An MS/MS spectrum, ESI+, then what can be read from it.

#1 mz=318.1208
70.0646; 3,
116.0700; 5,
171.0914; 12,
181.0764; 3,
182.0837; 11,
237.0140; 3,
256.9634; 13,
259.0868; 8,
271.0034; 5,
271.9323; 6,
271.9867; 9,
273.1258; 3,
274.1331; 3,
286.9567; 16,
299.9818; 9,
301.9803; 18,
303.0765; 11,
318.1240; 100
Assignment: Ion formula probably C19H16N3O2+. This scan alone may not settle the call. RT 349 s.

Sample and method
Sample origin: Burkholderia
Instrument: impact
Preparation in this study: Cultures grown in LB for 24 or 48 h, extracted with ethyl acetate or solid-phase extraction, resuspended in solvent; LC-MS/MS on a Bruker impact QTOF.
Strain: Burkholderia cenocepacia J2315
Medium: LB
Extract: ethyl acetate
Time: 48 h
Genotype: wild type
Dataset: Burkholderia trimethoprim LB
